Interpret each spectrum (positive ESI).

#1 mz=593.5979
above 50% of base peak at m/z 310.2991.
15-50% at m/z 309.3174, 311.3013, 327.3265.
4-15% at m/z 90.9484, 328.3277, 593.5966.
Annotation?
Candidate ion formulas, none certain: C38H77N2O2+, score 0.33. Retention 9.3 min.

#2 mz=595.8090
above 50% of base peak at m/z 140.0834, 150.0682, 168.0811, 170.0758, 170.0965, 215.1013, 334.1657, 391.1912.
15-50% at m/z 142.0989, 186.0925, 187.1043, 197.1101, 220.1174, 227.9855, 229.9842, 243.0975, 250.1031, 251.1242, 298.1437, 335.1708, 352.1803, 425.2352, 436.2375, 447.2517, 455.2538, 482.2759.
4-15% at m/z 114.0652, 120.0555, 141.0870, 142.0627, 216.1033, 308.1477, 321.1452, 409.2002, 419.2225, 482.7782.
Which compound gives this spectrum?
Unknown. Retention 4.2 min.

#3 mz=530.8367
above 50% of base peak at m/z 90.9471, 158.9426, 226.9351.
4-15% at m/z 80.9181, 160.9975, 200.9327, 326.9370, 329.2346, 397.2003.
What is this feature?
Likely inorganic or metal-containing ion. (p = 0.80). Retention 9.8 min.

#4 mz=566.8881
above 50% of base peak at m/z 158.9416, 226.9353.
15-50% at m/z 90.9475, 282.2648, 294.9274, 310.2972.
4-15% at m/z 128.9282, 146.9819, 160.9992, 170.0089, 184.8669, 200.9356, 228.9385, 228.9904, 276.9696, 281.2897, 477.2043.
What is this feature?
Likely inorganic or metal-containing ion. (p = 0.80). Retention 9.9 min.

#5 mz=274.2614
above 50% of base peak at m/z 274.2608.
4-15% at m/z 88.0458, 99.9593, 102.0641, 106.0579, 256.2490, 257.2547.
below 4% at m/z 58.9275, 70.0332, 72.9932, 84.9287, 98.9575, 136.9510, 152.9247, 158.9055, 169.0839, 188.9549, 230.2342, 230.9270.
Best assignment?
Neutral losses: H2O to 256.2490. Retention 3.6 min.

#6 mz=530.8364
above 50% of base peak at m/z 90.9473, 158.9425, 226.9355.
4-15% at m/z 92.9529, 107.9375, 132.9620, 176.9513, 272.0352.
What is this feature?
Likely inorganic or metal-containing ion. (p = 0.80). Retention 9.7 min.

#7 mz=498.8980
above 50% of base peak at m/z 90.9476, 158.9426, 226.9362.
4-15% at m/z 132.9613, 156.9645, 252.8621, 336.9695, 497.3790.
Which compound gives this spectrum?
Likely inorganic or metal-containing ion. (p = 0.80). Retention 9.9 min.

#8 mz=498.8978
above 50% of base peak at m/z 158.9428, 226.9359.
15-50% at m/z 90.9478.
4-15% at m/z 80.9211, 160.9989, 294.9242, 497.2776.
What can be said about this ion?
Likely inorganic or metal-containing ion. (p = 0.80). Retention 9.7 min.

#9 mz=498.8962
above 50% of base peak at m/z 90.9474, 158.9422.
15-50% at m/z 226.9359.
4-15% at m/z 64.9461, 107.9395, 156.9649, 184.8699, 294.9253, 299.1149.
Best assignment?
Likely inorganic or metal-containing ion. (p = 0.80). Retention 9.8 min.

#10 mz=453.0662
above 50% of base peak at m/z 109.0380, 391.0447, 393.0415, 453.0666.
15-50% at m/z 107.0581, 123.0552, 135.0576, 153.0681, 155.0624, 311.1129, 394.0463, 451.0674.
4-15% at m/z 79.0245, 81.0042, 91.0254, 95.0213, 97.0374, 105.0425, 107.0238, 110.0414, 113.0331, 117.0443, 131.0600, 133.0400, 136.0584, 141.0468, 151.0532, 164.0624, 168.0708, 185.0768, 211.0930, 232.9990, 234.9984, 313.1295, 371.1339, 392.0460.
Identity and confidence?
Neutral losses: C2H4O2 to 393.0415. Retention 3.9 min.

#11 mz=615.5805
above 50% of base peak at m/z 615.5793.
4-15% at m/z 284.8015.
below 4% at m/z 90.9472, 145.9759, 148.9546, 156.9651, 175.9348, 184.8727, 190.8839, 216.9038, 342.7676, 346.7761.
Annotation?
Likely inorganic or metal-containing ion. This scan alone may not settle the call. (p = 0.78). Retention 9.2 min.

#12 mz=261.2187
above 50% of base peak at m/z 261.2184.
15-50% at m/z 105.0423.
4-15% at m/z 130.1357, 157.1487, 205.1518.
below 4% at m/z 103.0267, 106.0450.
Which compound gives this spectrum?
Candidate ion formulas, none certain: C13H29N2O3+, score 0.15. Retention 3.0 min.

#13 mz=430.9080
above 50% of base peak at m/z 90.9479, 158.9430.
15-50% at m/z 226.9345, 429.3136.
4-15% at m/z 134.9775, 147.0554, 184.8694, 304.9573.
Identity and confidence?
Likely inorganic or metal-containing ion. (p = 0.80). Retention 9.7 min.

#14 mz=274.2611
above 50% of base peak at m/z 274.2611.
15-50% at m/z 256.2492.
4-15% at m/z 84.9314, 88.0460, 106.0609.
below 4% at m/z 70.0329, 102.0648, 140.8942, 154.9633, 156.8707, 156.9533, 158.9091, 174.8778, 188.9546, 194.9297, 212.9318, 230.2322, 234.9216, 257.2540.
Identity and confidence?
Neutral losses: H2O to 256.2492. Retention 3.5 min.

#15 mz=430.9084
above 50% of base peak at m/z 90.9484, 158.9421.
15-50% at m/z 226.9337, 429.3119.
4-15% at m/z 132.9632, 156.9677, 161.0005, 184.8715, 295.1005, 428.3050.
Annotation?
Likely inorganic or metal-containing ion. (p = 0.80). Retention 9.8 min.

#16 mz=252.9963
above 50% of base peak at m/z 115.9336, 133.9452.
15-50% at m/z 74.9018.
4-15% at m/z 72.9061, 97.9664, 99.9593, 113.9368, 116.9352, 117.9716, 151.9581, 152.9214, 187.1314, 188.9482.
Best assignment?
Likely inorganic or metal-containing ion. (p = 0.80). Retention 0.3 min.

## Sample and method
Species named by the depositors: Rivulariaceae
Acquired on: maXis
Study design: Extracts and solid-phase extraction (SPE) fractions of cyanobacteria (Rivulariaceae) were analysed by LC-MS/MS for molecular networking. The runs include crude extracts, SPE fractions, methanol blanks and QC samples; no treatment comparison is designed.
Method: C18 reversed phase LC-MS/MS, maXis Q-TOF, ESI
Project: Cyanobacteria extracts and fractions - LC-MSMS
